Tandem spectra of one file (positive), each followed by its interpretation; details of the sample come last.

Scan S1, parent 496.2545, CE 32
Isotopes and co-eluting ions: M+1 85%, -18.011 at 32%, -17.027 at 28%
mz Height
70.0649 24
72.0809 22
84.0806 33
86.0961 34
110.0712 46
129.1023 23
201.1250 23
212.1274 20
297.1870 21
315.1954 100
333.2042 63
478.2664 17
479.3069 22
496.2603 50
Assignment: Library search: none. No confident formula. Fragments with one fitting formula: 129.1023 C6H13N2O+, 110.0712 C5H8N3+, 86.0961 C5H12N+, 84.0806 C5H10N+, 72.0809 C4H10N+, 70.0649 C4H8N+. Often a marker: 110.0712 (histidine immonium), 86.0961 (leucine or isoleucine immonium), 84.0806 (lysine or pipecolate immonium); isomers are possible. RT 7.4 min.

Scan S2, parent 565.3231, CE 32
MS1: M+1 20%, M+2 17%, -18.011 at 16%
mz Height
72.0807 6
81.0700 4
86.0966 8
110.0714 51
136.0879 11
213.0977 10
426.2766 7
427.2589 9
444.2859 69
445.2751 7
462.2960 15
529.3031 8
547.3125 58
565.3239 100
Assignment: Ion formula probably C28H45N4O8+. RT 7.4 min.
Fragment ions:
  m/z 72.0807 C4H10N+
  m/z 81.0700 C6H9+
  m/z 86.0966 C5H12N+
  m/z 110.0714 C5H8N3+
  m/z 136.0879 C7H10N3+
  m/z 427.2589 C25H35N2O4+ loss of C3H10N2O4
  m/z 444.2859 C25H38N3O4+ loss of C3H7NO4
  m/z 462.2960 C25H40N3O5+ loss of C3H5NO3
  m/z 529.3031 C28H41N4O6+ loss of 2 H2O
  m/z 547.3125 C28H43N4O7+ loss of H2O
  m/z 565.3239 C28H45N4O8+ precursor

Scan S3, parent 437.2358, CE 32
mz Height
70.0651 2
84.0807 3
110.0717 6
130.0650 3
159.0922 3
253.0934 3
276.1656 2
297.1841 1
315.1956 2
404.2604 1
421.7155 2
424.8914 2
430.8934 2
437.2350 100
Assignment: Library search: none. No confident formula. Fragments with one fitting formula: 159.0922 C10H11N2+, 130.0650 C9H8N+, 110.0717 C5H8N3+, 84.0807 C5H10N+, 70.0651 C4H8N+. Often a marker: 159.0922 (tryptophan immonium), 130.0650 (indole methylene), 110.0717 (histidine immonium); isomers are possible. The spectrum may be mixed. RT 7.4 min.

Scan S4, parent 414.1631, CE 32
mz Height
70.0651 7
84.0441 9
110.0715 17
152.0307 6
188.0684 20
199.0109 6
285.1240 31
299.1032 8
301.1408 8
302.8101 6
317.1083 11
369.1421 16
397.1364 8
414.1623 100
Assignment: Ion formula probably C19H25N3NaO6+. A better scan would help confirm this. The spectrum may be mixed. RT 7.4 min.
Fragment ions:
  m/z 70.0651 C4H8N+
  m/z 84.0441 C4H6NO+
  m/z 110.0715 C5H8N3+
  m/z 188.0684 C9H11NNaO2+
  m/z 285.1240 C16H17N2O3+ loss of C3H8NNaO3
  m/z 299.1032 C16H15N2O4+ loss of C3H10NNaO2
  m/z 369.1421 C18H22N2NaO5+ loss of CH3NO
  m/z 397.1364 C19H22N2NaO6+ loss of NH3
  m/z 414.1623 C19H25N3NaO6+ precursor

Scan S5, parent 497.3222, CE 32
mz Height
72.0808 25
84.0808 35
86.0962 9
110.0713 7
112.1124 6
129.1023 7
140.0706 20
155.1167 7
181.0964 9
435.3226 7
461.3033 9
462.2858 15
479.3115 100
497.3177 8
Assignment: Ion formula probably C26H45N2O7+. The spectrum may be mixed. RT 7.4 min.
Fragment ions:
  m/z 72.0808 C4H10N+
  m/z 84.0808 C5H10N+
  m/z 86.0962 C5H12N+
  m/z 112.1124 C7H14N+
  m/z 129.1023 C6H13N2O+
  m/z 140.0706 C7H10NO2+
  m/z 181.0964 C9H13N2O2+
  m/z 435.3226 C25H43N2O4+ loss of CH2O3
  m/z 462.2858 C26H40NO6+ loss of H2O + NH3
  m/z 479.3115 C26H43N2O6+ loss of H2O
  m/z 497.3177 C26H45N2O7+ precursor

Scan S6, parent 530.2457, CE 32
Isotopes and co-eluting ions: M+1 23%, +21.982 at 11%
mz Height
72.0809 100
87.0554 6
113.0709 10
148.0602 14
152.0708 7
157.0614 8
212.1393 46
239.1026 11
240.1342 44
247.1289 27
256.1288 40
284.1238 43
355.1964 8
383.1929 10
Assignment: C22H36N5O10+; most likely C22H35N5O10 as [M+H]+. No structure assigned. The call may need more than this one scan. RT 7.4 min.
Fragment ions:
  m/z 72.0809 C4H10N+
  m/z 87.0554 C3H7N2O+
  m/z 113.0709 C5H9N2O+
  m/z 148.0602 C5H10NO4+
  m/z 152.0708 C8H10NO2+
  m/z 157.0614 C6H9N2O3+
  m/z 212.1393 C10H18N3O2+
  m/z 239.1026 C11H15N2O4+
  m/z 240.1342 C11H18N3O3+
  m/z 247.1289 C10H19N2O5+
  m/z 256.1288 C11H18N3O4+
  m/z 284.1238 C12H18N3O5+
  m/z 355.1964 C15H31O9+ loss of C7H5N5O

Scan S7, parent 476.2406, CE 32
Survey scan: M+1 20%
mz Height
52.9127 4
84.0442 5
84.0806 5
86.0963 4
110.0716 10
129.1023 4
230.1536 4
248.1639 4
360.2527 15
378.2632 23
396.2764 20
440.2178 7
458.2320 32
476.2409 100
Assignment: Ion formula probably C24H39KNO6+. This ion alone may not settle the call. RT 7.4 min.
Fragment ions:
  m/z 84.0442 C4H6NO+
  m/z 84.0806 C5H10N+
  m/z 86.0963 C5H12N+
  m/z 230.1536 C15H20NO+
  m/z 248.1639 C15H22NO2+
  m/z 360.2527 C22H34NO3+ loss of C2H5KO3
  m/z 378.2632 C22H36NO4+ loss of C2H3KO2
  m/z 458.2320 C24H37KNO5+ loss of H2O
  m/z 476.2409 C24H39KNO6+ precursor

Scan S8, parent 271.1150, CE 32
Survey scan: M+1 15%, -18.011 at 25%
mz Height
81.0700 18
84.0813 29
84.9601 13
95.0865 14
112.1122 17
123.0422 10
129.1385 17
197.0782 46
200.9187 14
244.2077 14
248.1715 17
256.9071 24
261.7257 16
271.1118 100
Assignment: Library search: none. No confident formula. Fragments with one fitting formula: 112.1122 C7H14N+, 81.0700 C6H9+. RT 7.4 min.

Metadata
Organism or sample type: Homo sapiens
Mass spectrometer: Thermo Q Exactive HF-X Orbitrap
Study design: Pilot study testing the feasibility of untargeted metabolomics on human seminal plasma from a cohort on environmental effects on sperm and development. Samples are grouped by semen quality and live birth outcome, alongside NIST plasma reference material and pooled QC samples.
Material: seminal plasma
Clinical group: normal semen quality
Birth outcome: Live birth
Sample: seminal quality: NSQ
Data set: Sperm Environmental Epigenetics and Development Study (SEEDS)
